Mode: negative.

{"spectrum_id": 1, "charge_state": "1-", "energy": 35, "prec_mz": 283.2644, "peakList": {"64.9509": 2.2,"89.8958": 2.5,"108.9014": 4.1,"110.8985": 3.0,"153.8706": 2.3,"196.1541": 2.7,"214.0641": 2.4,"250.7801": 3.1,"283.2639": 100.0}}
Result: Tentative composition C18H35O2-. Retention time: 27 s.

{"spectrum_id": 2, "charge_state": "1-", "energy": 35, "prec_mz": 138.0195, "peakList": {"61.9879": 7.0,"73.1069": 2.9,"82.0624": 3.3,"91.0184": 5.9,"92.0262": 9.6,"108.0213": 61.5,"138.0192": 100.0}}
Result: Composition C6H4NO3-; not identified further. Retention time: 27 s.

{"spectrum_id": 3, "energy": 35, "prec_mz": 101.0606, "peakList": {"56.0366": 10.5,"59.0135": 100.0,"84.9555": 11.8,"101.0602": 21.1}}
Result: C5H9O2-; most likely C5H10O2 as [M-H]-. No structure assigned. Estimated probability 0.81. Retention time: 25 s.
Peaks: 59.0135 C2H3O2- (loss of C3H6); 101.0602 C5H9O2- precursor

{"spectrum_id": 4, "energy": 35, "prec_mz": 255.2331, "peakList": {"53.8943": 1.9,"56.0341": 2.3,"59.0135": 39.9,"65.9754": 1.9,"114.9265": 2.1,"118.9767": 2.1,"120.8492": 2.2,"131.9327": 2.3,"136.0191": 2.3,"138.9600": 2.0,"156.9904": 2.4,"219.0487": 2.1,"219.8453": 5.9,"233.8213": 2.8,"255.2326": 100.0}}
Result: C16H31O2-; most likely C16H32O2 as [M-H]-. No structure assigned. A better scan would help confirm this. Estimated probability 0.74. Retention time: 28 s.
Peaks: 59.0135 C2H3O2-; 255.2326 C16H31O2- precursor
Candidates for C16H32O2 [M-H]-, with the chance of each: Tetradecyl acetate, CCCCCCCCCCCCCCOC(C)=O (0.11); tetradecan-2-yl acetate, CCCCCCCCCCCCC(C)OC(C)=O (0.04); other (0.85)

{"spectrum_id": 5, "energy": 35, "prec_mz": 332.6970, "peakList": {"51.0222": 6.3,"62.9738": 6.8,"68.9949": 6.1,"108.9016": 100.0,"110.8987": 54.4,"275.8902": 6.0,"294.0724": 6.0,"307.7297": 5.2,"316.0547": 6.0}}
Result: Likely inorganic or metal-containing ion. Estimated probability 0.65. Retention time: 29 s.

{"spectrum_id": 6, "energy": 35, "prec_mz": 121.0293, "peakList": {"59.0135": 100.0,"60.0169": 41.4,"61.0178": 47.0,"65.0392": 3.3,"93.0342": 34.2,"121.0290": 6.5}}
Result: C7H5O2-; most likely C7H6O2 as [M-H]-. No structure assigned. Retention time: 25 s.

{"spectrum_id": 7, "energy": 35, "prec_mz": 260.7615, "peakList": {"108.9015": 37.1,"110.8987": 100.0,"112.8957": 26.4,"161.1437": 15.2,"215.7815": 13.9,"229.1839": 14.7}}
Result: Likely inorganic or metal-containing ion. A better scan would help confirm this. Estimated probability 0.78. Retention time: 27 s.

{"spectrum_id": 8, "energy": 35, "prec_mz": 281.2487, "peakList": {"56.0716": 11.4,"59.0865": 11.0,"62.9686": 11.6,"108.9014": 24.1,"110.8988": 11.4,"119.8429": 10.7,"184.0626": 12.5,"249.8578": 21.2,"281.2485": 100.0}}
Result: Composition C18H33O2-; not identified further. Retention time: 26 s.

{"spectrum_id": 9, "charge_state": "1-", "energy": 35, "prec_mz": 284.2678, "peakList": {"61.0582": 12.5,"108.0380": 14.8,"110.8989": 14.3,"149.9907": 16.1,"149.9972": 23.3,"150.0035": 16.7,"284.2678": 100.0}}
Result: Tentative composition C18H35O2-. The selected precursor is its M+1 isotope peak. Retention time: 28 s.

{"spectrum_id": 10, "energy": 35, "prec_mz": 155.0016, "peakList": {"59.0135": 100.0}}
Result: Tentative composition C3H7O5S-. The call may need more than this one scan. Estimated probability 0.84. Retention time: 26 s.
Peaks: 59.0135 C2H3O2- (loss of CH4O3S)
Candidates for C3H8O5S [M-H]-, with the chance of each: LLQ, O=S(=O)(O)CC(O)CO (0.45); 2,2-dihydroxypropane-1-sulfonic acid, CC(O)(O)CS(=O)(=O)O (0.03); other (0.52)

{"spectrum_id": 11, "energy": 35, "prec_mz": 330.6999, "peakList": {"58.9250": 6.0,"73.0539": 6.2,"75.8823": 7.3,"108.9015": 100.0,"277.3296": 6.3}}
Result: Likely inorganic or metal-containing ion. Estimated probability 0.65. Retention time: 28 s.

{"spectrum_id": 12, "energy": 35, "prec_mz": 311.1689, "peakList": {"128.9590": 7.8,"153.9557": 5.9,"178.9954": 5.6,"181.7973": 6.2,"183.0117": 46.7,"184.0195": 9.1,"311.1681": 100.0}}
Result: Tentative composition C17H27O3S-. Estimated probability 0.59. Retention time: 28 s.
Peaks: 183.0117 C8H7O3S-; 184.0195 C8H8O3S-•; 311.1681 C17H27O3S- precursor

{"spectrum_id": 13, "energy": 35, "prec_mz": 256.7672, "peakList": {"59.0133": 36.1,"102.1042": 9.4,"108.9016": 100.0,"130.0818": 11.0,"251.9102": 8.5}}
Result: Likely inorganic or metal-containing ion. A better scan would help confirm this. Estimated probability 0.78. Retention time: 26 s.

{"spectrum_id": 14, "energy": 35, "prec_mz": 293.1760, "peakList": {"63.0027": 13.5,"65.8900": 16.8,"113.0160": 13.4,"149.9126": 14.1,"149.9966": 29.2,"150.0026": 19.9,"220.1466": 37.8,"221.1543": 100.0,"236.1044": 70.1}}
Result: Composition C17H25O4-; not identified further. A better scan would help confirm this. Estimated probability 0.98. Retention time: 26 s.
Peaks: 220.1466 C14H20O2-•; 221.1543 C14H21O2- (loss of C3H4O2); 236.1044 C13H16O4-•

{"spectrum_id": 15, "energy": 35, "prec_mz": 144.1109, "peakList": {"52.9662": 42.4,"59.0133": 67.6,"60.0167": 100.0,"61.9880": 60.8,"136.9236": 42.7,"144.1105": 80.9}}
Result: Composition C8H15O2-; not identified further. The selected precursor is its M+1 isotope peak. Retention time: 25 s.

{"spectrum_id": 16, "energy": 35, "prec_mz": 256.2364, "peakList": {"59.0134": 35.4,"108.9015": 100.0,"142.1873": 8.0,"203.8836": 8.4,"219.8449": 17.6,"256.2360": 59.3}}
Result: Composition C16H31O2-; not identified further. The selected precursor is its M+1 isotope peak. The spectrum may be mixed. Retention time: 27 s.

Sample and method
Species: Vibrio cholerae
MS platform: Thermo Fusion Orbitrap
Study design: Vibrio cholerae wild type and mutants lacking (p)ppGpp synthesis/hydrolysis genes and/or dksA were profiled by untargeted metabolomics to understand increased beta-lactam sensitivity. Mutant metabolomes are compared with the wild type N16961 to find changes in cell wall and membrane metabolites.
Strain: N16961 background
Method: hilic neg
Material: bacterial cells
Dataset: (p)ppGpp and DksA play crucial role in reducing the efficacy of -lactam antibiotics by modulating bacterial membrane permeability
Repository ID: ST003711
